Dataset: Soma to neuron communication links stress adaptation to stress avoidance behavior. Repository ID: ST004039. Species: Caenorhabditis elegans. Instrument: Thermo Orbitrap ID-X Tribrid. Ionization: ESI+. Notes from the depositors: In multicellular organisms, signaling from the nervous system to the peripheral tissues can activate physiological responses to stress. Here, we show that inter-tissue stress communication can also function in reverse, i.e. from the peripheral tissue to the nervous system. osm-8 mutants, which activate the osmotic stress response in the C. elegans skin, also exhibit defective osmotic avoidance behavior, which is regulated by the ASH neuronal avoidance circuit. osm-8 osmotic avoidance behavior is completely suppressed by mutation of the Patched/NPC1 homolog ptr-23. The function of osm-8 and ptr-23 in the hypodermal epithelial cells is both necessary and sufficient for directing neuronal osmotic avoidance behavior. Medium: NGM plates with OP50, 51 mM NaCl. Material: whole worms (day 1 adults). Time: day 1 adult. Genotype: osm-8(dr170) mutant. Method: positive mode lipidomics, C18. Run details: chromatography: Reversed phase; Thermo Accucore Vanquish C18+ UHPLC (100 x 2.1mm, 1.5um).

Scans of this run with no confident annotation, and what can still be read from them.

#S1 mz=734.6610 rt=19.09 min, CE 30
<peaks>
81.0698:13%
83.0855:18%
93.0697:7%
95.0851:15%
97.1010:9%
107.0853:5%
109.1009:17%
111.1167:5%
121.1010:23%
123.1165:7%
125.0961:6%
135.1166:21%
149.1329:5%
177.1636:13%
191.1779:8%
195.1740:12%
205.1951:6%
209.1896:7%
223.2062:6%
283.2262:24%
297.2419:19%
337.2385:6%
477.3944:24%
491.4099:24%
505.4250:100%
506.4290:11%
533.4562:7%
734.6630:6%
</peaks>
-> Tentative composition C44H89NNaO5+. Class: Sphingolipids. This ion alone may not settle the call. (p = 0.89) The spectrum may be mixed.
Peak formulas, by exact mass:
734.6630: C44H89NNaO5+ (precursor)
297.2419: C18H33O3+
283.2262: C17H31O3+
223.2062: C15H27O+
209.1896: C14H25O+
205.1951: C15H25+
195.1740: C13H23O+
177.1636: C13H21+
149.1329: C11H17+
135.1166: C10H15+
125.0961: C8H13O+
123.1165: C9H15+
121.1010: C9H13+
111.1167: C8H15+
109.1009: C8H13+
107.0853: C8H11+
97.1010: C7H13+
95.0851: C7H11+
93.0697: C7H9+
83.0855: C6H11+
81.0698: C6H9+

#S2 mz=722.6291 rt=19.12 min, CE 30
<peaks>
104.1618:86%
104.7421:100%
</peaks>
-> Composition C44H84NO6+; not identified further. A better scan would help confirm this. Some main peaks are unassigned, so the spectrum may be mixed.

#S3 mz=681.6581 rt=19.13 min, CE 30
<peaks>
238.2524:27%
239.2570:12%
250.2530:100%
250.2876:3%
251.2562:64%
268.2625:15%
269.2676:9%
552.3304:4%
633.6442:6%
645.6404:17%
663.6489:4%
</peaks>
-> Probably Cer 43:1;O3, C43H85NO4, as [M+H]+. The selected precursor is its M+1 isotope peak. (p = 0.90)
